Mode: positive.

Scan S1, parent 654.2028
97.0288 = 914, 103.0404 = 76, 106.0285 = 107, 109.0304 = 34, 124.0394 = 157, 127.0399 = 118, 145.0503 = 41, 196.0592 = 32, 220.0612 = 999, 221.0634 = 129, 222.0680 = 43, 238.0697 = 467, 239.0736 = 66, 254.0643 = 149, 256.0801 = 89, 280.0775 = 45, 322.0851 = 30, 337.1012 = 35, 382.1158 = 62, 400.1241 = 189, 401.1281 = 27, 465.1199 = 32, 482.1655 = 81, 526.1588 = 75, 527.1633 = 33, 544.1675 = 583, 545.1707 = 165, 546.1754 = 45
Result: Ion formula probably C29H36NO16+. Confidence 0.59. Eluted at 210 s.
Peaks:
  m/z 97.0288 C5H5O2+
  m/z 106.0285 C6H4NO+
  m/z 124.0394 C6H6NO2+
  m/z 127.0399 C6H7O3+
  m/z 145.0503 C6H9O4+
  m/z 220.0612 C11H10NO4+
  m/z 400.1241 C17H22NO10+
  m/z 482.1655 C22H28NO11+ (C7H8O5 lost)
  m/z 544.1675 C23H30NO14+ (C6H6O2 lost)

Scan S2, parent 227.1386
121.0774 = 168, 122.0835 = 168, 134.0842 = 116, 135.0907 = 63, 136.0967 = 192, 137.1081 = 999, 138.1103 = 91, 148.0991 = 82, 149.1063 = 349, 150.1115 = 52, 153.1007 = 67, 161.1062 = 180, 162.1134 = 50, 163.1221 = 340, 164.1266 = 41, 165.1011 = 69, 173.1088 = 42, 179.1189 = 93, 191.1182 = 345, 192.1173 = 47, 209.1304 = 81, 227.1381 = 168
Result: [M+H]+ of C11H18N2O3; a weak lead is cyclo(L-Leu-L-4-Hyp), CC(C)CC1NC(=O)C2CC(O)CN2C1=O or something close to it. Class: Carboxylic acids and derivatives. This scan alone may not settle the call. Confidence 0.54. Eluted at 109 s.
Peaks:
  m/z 122.0835 C7H10N2+•
  m/z 134.0842 C8H10N2+•
  m/z 136.0967 C5H14NO3+ (C6H5N lost)
  m/z 137.1081 C8H13N2+ (C3H6O3 lost)
  m/z 162.1134 C7H16NO3+ (C4H3N lost)
  m/z 163.1221 C10H15N2+ (CH2O2 + H2O lost)
  m/z 179.1189 C10H15N2O+ (CH4O2 lost)
  m/z 191.1182 C11H15N2O+ (2 H2O lost)
  m/z 227.1381 C11H19N2O3+ precursor
Structure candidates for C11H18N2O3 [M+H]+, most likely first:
  cyclo(L-Leu-L-4-Hyp), CC(C)CC1NC(=O)C2CC(O)CN2C1=O: 14%
  CC(C)CC1NC(=O)C2C(O)CCN2C1=O: 13%
  CCC(C)C1NC(=O)C2CC(O)CN2C1=O: 4%
  CCC(C)C1NC(=O)C2C(O)CCN2C1=O: 4%
  cyclo(2-Hydroxy-Pro-Leu), CC(C)CC1NC(=O)C2(O)CCCN2C1=O: 3%
  something else: 62%

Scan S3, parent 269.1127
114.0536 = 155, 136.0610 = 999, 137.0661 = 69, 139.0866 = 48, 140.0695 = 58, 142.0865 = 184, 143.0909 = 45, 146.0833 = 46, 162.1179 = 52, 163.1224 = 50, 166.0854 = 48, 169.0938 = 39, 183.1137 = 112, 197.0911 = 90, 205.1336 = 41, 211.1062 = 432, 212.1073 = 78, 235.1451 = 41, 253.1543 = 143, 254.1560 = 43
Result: Ion C12H17N2O5+, likely [M+H]+ of C12H16N2O5; structure open. Class: Carboxylic acids and derivatives. This scan alone may not settle the call. Confidence 0.91. Eluted at 27 s.
Peaks:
  m/z 136.0610 C4H10NO4+ (C8H7NO lost)
  m/z 139.0866 C7H11N2O+ (C5H6O4 lost)
  m/z 142.0865 C7H12NO2+ (C5H5NO3 lost)
  m/z 163.1224 C10H15N2+ (C2H2O5 lost)
  m/z 166.0854 C9H12NO2+ (C3H5NO3 lost)
  m/z 183.1137 C9H15N2O2+ (C3H2O3 lost)

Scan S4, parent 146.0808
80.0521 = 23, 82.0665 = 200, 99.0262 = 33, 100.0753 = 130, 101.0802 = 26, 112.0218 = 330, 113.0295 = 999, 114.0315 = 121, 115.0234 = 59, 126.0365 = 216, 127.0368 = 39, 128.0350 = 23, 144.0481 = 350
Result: The ion is C6H12NO3+. This scan alone may not settle the call. Much of the strong signal is not assigned to this ion. Eluted at 27 s.

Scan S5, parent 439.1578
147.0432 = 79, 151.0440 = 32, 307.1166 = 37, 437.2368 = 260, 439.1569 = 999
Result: Ion formula probably C19H28NaO10+. This ion alone may not settle the call. Eluted at 212 s.

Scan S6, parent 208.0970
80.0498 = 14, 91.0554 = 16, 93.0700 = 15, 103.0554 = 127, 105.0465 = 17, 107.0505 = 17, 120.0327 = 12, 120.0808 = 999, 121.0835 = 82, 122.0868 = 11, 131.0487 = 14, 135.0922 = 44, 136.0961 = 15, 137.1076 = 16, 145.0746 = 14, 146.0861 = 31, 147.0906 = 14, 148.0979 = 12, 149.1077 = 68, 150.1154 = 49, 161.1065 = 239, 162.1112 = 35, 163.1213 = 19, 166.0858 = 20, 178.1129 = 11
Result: [M+H]+ of C11H13NO3, probably N-acetylphenylalanine, CC(=O)NC(Cc1ccccc1)C(=O)O. Class: Carboxylic acids and derivatives. Confidence 0.77. Eluted at 205 s.
Peaks:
  m/z 120.0808 C8H10N+ phenylalanine immonium
Structure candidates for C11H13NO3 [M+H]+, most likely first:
  N-acetylphenylalanine, CC(=O)NC(Cc1ccccc1)C(=O)O: 77%
  something else: 23%

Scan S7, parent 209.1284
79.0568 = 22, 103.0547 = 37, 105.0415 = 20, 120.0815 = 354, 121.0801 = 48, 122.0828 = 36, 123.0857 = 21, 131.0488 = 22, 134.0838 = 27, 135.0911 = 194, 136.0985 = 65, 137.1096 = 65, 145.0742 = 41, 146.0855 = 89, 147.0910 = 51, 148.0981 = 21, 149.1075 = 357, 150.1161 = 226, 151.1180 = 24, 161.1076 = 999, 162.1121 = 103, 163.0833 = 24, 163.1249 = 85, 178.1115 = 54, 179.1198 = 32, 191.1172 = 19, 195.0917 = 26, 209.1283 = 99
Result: Ion formula probably C11H17N2O2+. This ion alone may not settle the call. Confidence 0.77. Eluted at 207 s.
Peaks:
  m/z 120.0815 C8H10N+ (C3H7NO2 lost)
  m/z 135.0911 C8H11N2+ (C3H6O2 lost)
  m/z 147.0910 C9H11N2+ (C2H6O2 lost)
  m/z 149.1075 C9H13N2+ (C2H4O2 lost)
  m/z 150.1161 C9H14N2+•
  m/z 161.1076 C10H13N2+ (CH4O2 lost)
  m/z 209.1283 C11H17N2O2+ precursor

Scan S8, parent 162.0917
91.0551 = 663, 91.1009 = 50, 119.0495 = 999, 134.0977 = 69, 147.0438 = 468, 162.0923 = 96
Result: Ion formula probably C10H12NO+. This ion alone may not settle the call. Confidence 0.82. Eluted at 192 s.
Peaks:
  m/z 91.0551 C7H7+ (C3H5NO lost)
  m/z 119.0495 C8H7O+ (C2H5N lost)
  m/z 162.0923 C10H12NO+ precursor

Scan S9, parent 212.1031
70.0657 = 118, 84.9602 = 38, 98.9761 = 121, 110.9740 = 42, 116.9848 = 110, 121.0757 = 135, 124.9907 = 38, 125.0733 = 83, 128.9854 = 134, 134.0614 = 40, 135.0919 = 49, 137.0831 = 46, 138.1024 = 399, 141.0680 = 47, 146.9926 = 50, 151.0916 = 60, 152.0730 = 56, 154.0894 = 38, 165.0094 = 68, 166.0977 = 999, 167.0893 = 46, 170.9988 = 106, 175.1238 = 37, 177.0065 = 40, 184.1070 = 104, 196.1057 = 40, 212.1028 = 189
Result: Ion C9H14N3O3+, likely [M+H]+ of C9H13N3O3; structure open. Class: Carboxylic acids and derivatives. This scan alone may not settle the call. Confidence 0.88. Eluted at 24 s.
Peaks:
  m/z 70.0657 C4H8N+ (C5H6N2O3 lost)
  m/z 121.0757 C7H9N2+ (C2H5NO3 lost)
  m/z 135.0919 C8H11N2+ (CH3NO3 lost)
  m/z 138.1024 C7H12N3+ (C2H2O3 lost)
  m/z 166.0977 C8H12N3O+ (CH2O2 lost)
  m/z 212.1028 C9H14N3O3+ precursor

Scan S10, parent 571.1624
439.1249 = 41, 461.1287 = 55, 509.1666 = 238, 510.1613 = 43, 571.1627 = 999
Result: The ion is C23H32NaO15+. This scan alone may not settle the call. Eluted at 170 s.

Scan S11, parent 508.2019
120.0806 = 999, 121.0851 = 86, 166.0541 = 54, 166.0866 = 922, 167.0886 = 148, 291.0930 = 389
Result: Ion formula probably C21H34NO13+. This ion alone may not settle the call. Confidence 0.69. Eluted at 32 s.
Peaks:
  m/z 120.0806 C8H10N+
  m/z 166.0866 C9H12NO2+
  m/z 291.0930 C8H19O11+

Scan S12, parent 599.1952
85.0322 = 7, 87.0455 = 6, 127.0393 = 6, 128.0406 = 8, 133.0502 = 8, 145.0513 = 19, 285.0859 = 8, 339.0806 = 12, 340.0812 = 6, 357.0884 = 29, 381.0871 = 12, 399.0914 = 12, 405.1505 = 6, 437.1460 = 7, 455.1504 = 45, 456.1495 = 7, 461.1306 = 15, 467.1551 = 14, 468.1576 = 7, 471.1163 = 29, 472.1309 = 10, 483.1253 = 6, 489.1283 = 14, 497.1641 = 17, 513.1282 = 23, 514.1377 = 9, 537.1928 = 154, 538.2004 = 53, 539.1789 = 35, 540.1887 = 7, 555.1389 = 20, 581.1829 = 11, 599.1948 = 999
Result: Ion C25H36NaO15+, likely [M+Na]+ of C25H36O15; structure open. Confidence 0.78. Eluted at 214 s.
Peaks:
  m/z 133.0502 C5H9O4+
  m/z 381.0871 C10H21O15+
  m/z 405.1505 C19H26NaO8+ (C6H10O7 lost)
  m/z 437.1460 C21H25O10+ (C4H11NaO5 lost)
  m/z 455.1504 C19H28NaO11+ (C6H8O4 lost)
  m/z 461.1306 C19H25O13+ (C6H11NaO2 lost)
  m/z 467.1551 C22H27O11+ (C3H9NaO4 lost)
  m/z 537.1928 C24H34NaO12+ (CH2O3 lost)
  m/z 538.2004 C24H35NaO12+•
  m/z 581.1829 C25H34NaO14+ (H2O lost)
  m/z 599.1948 C25H36NaO15+ precursor
Structure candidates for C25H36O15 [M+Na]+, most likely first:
  CC(O)(CC(=O)O)CC(=O)OCC1OC(OCCc2ccc(O)cc2)C(OC2OCC(O)(CO)C2O)C(O)C1O: 21%
  something else: 79%

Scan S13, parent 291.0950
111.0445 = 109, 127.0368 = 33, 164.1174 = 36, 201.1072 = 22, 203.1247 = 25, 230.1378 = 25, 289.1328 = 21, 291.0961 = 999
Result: Ion C12H16N2NaO5+, likely [M+Na]+ of C12H16N2O5; structure open. This ion alone may not settle the call. Confidence 0.72. Eluted at 28 s.
Peaks:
  m/z 111.0445 C6H7O2+ (C6H9N2NaO3 lost)
  m/z 127.0368 C4H8NaO3+ (C8H8N2O2 lost)
  m/z 291.0961 C12H16N2NaO5+ precursor

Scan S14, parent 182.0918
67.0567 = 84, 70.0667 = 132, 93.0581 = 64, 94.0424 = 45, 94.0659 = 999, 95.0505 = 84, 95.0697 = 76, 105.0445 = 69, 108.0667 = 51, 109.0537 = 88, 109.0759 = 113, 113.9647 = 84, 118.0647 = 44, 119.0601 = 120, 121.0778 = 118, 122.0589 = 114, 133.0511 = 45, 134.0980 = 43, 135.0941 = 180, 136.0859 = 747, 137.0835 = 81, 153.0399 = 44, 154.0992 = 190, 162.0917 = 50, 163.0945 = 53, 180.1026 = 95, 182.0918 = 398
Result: Ion formula probably C8H12N3O2+. May be an in-source fragment. Eluted at 26 s.

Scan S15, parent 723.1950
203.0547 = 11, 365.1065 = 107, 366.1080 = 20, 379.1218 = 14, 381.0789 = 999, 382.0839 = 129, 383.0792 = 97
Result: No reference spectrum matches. Formula candidates: C27H40NaO21+, score 0.69. If right, neutral C27H40O21, [M+Na]+. Assuming C27H40NaO21+: fragments: 383.0792 C11H20NaO13+, 381.0789 C15H18NaO10+. Eluted at 19 s.

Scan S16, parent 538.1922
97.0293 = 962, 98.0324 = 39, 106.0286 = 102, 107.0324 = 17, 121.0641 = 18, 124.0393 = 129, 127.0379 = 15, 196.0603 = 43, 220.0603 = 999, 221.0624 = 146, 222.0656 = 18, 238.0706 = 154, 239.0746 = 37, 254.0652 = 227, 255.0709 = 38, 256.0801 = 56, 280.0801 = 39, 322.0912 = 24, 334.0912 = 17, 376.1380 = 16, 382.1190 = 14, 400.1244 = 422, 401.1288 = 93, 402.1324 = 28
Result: [M+H]+ of C25H31NO12; a weak lead is O=C(OCC1(O)COC(OC2C(Oc3ccc(CCO)cc3)OC(CO)C(O)C2O)C1O)c1cccnc1 or something close to it. Class: Organooxygen compounds. Confidence 0.56. Eluted at 217 s.
Peaks:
  m/z 97.0293 C5H5O2+
  m/z 106.0286 C6H4NO+
  m/z 124.0393 C6H6NO2+
  m/z 196.0603 C9H10NO4+
  m/z 220.0603 C11H10NO4+
  m/z 238.0706 C11H12NO5+
  m/z 254.0652 C11H12NO6+
  m/z 400.1244 C17H22NO10+ (C8H10O2 lost)
Structure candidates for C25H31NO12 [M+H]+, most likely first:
  O=C(OCC1(O)COC(OC2C(Oc3ccc(CCO)cc3)OC(CO)C(O)C2O)C1O)c1cccnc1: 56%
  O=C(OCC1(O)COC(OC2C(Oc3ccc(CCO)cc3)OC(CO)C(O)C2O)C1O)c1ccccn1: 8%
  something else: 36%

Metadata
Source given for the study: food metagenome
Instrument: maXis
Method: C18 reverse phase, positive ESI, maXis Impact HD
Extract: ethanol-water
Material: food
Project: GFOP - Food - Plate1-26;28
Tags: Food, Global FoodOmics, GFOP, Beverage
MassIVE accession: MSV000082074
